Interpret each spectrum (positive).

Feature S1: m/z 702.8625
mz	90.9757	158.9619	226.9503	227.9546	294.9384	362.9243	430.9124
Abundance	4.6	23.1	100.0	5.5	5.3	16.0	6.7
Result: Probably not a sample metabolite as such: salt cluster ion, C7H14O21P2Na9+. Elutes at 12.1 min.

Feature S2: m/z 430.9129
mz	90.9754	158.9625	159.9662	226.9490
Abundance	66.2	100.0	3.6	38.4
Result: Reads as inorganic or metal-containing ion. Elutes at 12.1 min.

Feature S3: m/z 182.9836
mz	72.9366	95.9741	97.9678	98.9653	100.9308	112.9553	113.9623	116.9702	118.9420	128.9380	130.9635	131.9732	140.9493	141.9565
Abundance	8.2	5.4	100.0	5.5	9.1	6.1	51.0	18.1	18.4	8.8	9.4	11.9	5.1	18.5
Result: Reads as inorganic or metal-containing ion. Elutes at 12.4 min.

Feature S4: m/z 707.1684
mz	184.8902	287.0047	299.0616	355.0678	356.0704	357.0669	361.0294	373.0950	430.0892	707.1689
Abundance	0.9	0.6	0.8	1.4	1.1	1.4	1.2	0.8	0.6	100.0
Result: Reads as siloxane background ion. This scan alone may not settle the call. Elutes at 9.6 min.

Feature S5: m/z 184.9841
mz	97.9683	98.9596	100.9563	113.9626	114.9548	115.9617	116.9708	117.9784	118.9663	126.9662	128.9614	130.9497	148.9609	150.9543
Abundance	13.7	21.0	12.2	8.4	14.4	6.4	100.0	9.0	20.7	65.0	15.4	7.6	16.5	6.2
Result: Reads as inorganic or metal-containing ion. Elutes at 12.2 min.

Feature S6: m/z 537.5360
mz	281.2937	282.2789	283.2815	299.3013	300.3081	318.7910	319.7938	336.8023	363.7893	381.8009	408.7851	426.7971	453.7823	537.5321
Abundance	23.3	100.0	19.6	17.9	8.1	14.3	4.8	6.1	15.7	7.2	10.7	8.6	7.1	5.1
annotation	C18H37N2+	C18H36NO+	-	-	-	-	-	-	-	-	-	-	-	C34H69N2O2+ precursor
Result: Tentatively N-[2-(hexadecanoylamino)ethyl]hexadecanamide, CCCCCCCCCCCCCCCC(=O)NCCNC(=O)CCCCCCCCCCCCCCC or a related isomer (C34H68N2O2, [M+H]+). Class: Fatty Acyls. This scan alone may not settle the call. Elutes at 11.4 min.
Chance of each structure for C34H68N2O2 [M+H]+: N-[2-(hexadecanoylamino)ethyl]hexadecanamide, CCCCCCCCCCCCCCCC(=O)NCCNC(=O)CCCCCCCCCCCCCCC, p=0.68; other, p=0.32

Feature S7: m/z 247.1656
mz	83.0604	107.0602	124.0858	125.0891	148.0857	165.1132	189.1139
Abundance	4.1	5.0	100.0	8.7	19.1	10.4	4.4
annotation	C4H7N2+ (C8H12N4 lost)	C6H7N2+ (C6H12N4 lost)	C6H10N3+ (C6H9N3 lost)	-	C8H10N3+ (C4H9N3 lost)	C8H13N4+ (C4H6N2 lost)	C10H13N4+ (C2H6N2 lost)
Result: Best ion formula, uncertain: C12H19N6+. Elutes at 12.2 min.

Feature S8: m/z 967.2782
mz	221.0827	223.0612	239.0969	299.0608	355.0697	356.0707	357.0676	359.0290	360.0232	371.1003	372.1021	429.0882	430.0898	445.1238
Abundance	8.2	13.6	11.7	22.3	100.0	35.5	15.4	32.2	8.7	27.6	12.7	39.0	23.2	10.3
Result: Reads as siloxane background ion. Elutes at 11.0 min.

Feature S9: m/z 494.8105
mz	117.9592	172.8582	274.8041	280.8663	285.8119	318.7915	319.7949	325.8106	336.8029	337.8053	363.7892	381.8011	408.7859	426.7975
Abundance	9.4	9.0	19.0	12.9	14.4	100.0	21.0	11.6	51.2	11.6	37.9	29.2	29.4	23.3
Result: Reads as inorganic or metal-containing ion. Elutes at 11.1 min.

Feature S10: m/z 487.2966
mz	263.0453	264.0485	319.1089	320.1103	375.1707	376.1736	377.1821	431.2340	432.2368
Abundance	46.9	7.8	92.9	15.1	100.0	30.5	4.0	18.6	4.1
annotation	C13H12O4P+	-	C17H20O4P+ (C12H24 lost)	-	C21H28O4P+ (C8H16 lost)	-	-	C25H36O4P+ (C4H8 lost)	-
Result: [M+H]+ of C29H43O4P; best candidate, uncertain: CC(C)(C)c1cc2c(c(C(C)(C)C)c1)OP(=O)(O)Oc1c(cc(C(C)(C)C)cc1C(C)(C)C)C2. Class: Organic phosphoric acids and derivatives. Elutes at 7.8 min.
Chance of each structure for C29H43O4P [M+H]+: CC(C)(C)c1cc2c(c(C(C)(C)C)c1)OP(=O)(O)Oc1c(cc(C(C)(C)C)cc1C(C)(C)C)C2, p=0.53; CC(C)(C)c1ccc2c(C(C)(C)C)c1Cc1c(C(C)(C)C)ccc(c1C(C)(C)C)OP(=O)(O)O2, p=0.04; COP1(=O)Oc2c(cc(C(C)(C)C)cc2C(C)(C)C)-c2cc(C(C)(C)C)cc(C(C)(C)C)c2O1, p=0.04; CC(C)(C)c1cc2c(c(C(C)(C)C)c1)Cc1c(cc(C(C)(C)C)cc1C(C)(C)C)OP(=O)(O)O2, p=0.04; other, p=0.35

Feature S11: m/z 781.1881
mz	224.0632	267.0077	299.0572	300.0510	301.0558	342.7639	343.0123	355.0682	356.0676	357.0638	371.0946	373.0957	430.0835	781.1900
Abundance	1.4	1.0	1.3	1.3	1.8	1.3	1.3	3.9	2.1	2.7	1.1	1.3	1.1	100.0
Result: Reads as siloxane background ion. This scan alone may not settle the call. Elutes at 10.1 min.

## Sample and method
MS platform: maXis
Method: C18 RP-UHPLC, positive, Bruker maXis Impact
Run type: blank
Dataset: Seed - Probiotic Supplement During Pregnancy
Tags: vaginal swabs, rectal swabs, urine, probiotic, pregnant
